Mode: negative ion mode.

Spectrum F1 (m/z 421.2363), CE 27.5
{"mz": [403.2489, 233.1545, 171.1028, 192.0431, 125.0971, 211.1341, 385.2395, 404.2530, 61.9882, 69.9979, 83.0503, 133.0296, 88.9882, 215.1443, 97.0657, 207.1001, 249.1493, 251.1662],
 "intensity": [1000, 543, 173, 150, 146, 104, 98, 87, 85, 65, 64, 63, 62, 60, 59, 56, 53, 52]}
By mass alone: 171.1028 C9H15O3-, 125.0971 C8H13O-, 97.0657 C6H9O-, 83.0503 C5H7O-. No confident formula. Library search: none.

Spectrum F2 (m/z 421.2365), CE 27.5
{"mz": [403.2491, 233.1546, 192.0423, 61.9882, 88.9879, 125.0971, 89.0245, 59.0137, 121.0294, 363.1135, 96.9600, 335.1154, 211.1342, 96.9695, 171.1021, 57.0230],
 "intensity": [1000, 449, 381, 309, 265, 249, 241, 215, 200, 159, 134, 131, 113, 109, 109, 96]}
By mass alone: 125.0971 C8H13O-, 121.0294 C7H5O2-, 89.0245 C3H5O3-, 59.0137 C2H3O2-. Often a marker: 89.0245 (lactate); isomers are possible. No confident formula. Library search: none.

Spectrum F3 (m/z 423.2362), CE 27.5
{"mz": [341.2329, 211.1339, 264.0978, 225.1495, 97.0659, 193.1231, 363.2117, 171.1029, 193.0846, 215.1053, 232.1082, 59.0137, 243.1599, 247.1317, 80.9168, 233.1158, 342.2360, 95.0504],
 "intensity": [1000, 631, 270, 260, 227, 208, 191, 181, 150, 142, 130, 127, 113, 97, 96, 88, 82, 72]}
By mass alone: 171.1029 C9H15O3-, 97.0659 C6H9O-, 95.0504 C6H7O-, 59.0137 C2H3O2-. No confident formula. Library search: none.

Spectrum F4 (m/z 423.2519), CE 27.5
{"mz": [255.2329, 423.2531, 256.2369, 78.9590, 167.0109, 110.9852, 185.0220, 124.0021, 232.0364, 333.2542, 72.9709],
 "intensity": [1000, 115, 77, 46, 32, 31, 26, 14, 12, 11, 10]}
Tentatively CCCCCCCCCCCCCCCC(=O)OCC(O)COP(=O)(O)OC or a related isomer (C20H41O7P, [M-H]-). Class: Glycerophospholipids. Confidence 0.56.
Annotated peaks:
  m/z 78.9590 O3P-
  m/z 255.2329 C16H31O2-
  m/z 423.2531 C20H40O7P- (precursor)
Chance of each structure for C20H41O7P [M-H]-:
  CCCCCCCCCCCCCCCC(=O)OCC(O)COP(=O)(O)OC 56%
  CCCCCCCCCCCCCCCC(=O)OC(CO)COP(=O)(O)OC (in silico) 4%
  (2-methoxy-3-phosphonooxypropyl) hexadecanoate, CCCCCCCCCCCCCCCC(=O)OCC(COP(=O)(O)O)OC 4%
  none of these 36%

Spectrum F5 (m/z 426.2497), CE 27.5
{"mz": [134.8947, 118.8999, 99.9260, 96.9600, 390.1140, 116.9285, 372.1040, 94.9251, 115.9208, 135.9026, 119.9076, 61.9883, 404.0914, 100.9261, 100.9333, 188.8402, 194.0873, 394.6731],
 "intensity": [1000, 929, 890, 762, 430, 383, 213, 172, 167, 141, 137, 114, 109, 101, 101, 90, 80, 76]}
Best ion formula, uncertain: C22H36NO7-. Much of the strong signal is not assigned to this ion.

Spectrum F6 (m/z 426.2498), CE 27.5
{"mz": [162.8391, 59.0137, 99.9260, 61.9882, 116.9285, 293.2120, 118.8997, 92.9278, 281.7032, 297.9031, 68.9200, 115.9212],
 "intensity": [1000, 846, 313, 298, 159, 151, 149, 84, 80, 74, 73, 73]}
Best ion formula, uncertain: C22H36NO7-.

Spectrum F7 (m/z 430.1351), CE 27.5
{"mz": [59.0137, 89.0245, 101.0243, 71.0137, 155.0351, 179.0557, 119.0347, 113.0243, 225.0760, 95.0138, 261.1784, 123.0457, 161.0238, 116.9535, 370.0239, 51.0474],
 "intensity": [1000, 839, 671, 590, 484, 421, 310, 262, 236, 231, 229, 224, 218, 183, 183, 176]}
Ion C18H24NO11-, likely [M-H]- of C18H25NO11; structure open. Confidence 0.73.
Annotated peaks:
  m/z 59.0137 C2H3O2-
  m/z 71.0137 C3H3O2-
  m/z 89.0245 C3H5O3-
  m/z 95.0138 C5H3O2-
  m/z 101.0243 C4H5O3-
  m/z 113.0243 C5H5O3-
  m/z 119.0347 C4H7O4-
  m/z 123.0457 C7H7O2-
  m/z 155.0351 C7H7O4-
  m/z 161.0238 C9H5O3-
  m/z 179.0557 C6H11O6-

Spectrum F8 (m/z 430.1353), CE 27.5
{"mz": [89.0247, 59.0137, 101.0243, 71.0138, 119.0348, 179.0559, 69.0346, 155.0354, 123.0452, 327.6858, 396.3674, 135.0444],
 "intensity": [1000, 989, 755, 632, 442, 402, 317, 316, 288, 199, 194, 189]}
Ion C18H24NO11-, likely [M-H]- of C18H25NO11; structure open. Confidence 0.73.
Annotated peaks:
  m/z 59.0137 C2H3O2-
  m/z 69.0346 C4H5O-
  m/z 71.0138 C3H3O2-
  m/z 89.0247 C3H5O3-
  m/z 101.0243 C4H5O3-
  m/z 119.0348 C4H7O4-
  m/z 123.0452 C7H7O2-
  m/z 155.0354 C7H7O4-
  m/z 179.0559 C6H11O6-

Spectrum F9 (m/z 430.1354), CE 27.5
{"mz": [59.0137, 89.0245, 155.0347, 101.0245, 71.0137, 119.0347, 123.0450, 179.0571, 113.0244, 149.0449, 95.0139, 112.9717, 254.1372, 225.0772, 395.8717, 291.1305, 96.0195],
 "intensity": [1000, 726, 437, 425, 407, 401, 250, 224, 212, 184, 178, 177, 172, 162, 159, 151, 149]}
Ion C18H24NO11-, likely [M-H]- of C18H25NO11; structure open. Confidence 0.72.
Annotated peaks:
  m/z 59.0137 C2H3O2-
  m/z 71.0137 C3H3O2-
  m/z 89.0245 C3H5O3-
  m/z 95.0139 C5H3O2-
  m/z 101.0245 C4H5O3-
  m/z 113.0244 C5H5O3-
  m/z 119.0347 C4H7O4-
  m/z 123.0450 C7H7O2-
  m/z 149.0449 C5H9O5-
  m/z 155.0347 C7H7O4-
  m/z 179.0571 C6H11O6-
  m/z 225.0772 C11H13O5-

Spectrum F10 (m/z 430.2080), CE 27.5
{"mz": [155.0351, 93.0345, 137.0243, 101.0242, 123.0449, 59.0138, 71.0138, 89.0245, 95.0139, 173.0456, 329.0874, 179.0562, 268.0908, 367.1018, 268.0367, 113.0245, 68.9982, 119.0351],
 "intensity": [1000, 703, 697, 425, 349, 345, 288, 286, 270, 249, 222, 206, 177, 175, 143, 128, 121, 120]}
Best ion formula, uncertain: C20H32NO9-. Confidence 0.69.
Annotated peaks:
  m/z 59.0138 C2H3O2-
  m/z 68.9982 C3HO2-
  m/z 71.0138 C3H3O2-
  m/z 89.0245 C3H5O3-
  m/z 93.0345 C6H5O-
  m/z 95.0139 C5H3O2-
  m/z 101.0242 C4H5O3-
  m/z 113.0245 C5H5O3-
  m/z 119.0351 C4H7O4-
  m/z 123.0449 C7H7O2-
  m/z 137.0243 C7H5O3-
  m/z 155.0351 C7H7O4-
  m/z 173.0456 C7H9O5-
  m/z 179.0562 C6H11O6-

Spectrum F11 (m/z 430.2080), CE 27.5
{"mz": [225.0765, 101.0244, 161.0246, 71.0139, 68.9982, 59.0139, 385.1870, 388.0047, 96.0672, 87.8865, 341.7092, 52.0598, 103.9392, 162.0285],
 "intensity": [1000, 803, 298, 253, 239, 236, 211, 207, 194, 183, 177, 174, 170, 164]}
Best ion formula, uncertain: C20H32NO9-. Confidence 0.77.
Annotated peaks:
  m/z 59.0139 C2H3O2-
  m/z 68.9982 C3HO2-
  m/z 71.0139 C3H3O2-
  m/z 101.0244 C4H5O3-
  m/z 161.0246 C9H5O3-
  m/z 225.0765 C11H13O5-
  m/z 385.1870 C19H29O8- loss of CH3NO

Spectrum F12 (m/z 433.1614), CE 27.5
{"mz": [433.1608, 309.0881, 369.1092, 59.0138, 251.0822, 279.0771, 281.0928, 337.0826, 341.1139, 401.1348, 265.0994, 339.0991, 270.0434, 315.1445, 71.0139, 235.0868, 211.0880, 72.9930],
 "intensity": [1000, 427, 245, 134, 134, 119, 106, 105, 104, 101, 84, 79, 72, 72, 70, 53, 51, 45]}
Mass differences fit CH4O to 401.1348. By mass alone: 72.9930 C2HO3-, 71.0139 C3H3O2-, 59.0138 C2H3O2-. No confident formula. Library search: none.

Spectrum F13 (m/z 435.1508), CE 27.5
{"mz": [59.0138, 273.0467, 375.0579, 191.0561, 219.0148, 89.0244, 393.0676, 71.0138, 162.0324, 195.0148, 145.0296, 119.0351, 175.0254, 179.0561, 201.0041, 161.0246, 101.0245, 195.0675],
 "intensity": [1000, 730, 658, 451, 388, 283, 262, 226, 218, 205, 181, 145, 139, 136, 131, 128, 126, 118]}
Ion C18H27O12-, likely [M+CH3COO]- of C16H24O10; structure open. Confidence 0.83.
Annotated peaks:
  m/z 59.0138 C2H3O2-
  m/z 71.0138 C3H3O2-
  m/z 89.0244 C3H5O3-
  m/z 101.0245 C4H5O3-
  m/z 119.0351 C4H7O4-
  m/z 145.0296 C9H5O2-
  m/z 161.0246 C9H5O3-
  m/z 162.0324 C9H6O3-•
  m/z 175.0254 C6H7O6-
  m/z 179.0561 C6H11O6-
  m/z 191.0561 C7H11O6-
  m/z 195.0148 C5H7O8-
  m/z 195.0675 C10H11O4-
  m/z 201.0041 C7H5O7-
  m/z 219.0148 C7H7O8-
  m/z 273.0467 C7H13O11-
Chance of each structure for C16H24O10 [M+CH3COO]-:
  COc1cc(C(O)C(O)CO)ccc1OC1OC(CO)C(O)C(O)C1O 11%
  Guaiacylglycerol 2-glucoside, COc1cc(C(O)C(CO)OC2OC(CO)C(O)C(O)C2O)ccc1O 4%
  none of these 85%

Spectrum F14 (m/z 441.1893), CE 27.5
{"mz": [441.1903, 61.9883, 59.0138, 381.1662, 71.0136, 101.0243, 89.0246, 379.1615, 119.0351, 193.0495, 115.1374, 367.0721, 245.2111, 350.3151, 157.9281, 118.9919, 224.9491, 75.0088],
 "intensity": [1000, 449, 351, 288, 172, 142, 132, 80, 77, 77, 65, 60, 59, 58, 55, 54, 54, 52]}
By mass alone: 119.0351 C4H7O4-, 101.0243 C4H5O3-, 89.0246 C3H5O3-, 75.0088 C2H3O3-, 71.0136 C3H3O2-, 59.0138 C2H3O2-. Often a marker: 89.0246 (lactate); isomers are possible. No confident formula. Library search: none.

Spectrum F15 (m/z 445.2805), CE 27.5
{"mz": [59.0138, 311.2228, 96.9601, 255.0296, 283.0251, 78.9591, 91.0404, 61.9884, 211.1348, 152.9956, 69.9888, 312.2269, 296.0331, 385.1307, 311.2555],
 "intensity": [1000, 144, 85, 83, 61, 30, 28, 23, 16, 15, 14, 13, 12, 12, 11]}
Tentative formulas, best first: C23H41O8-, score 0.77. Under C23H41O8-: fragments: 311.2228 C18H31O4-, 59.0138 C2H3O2-. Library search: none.
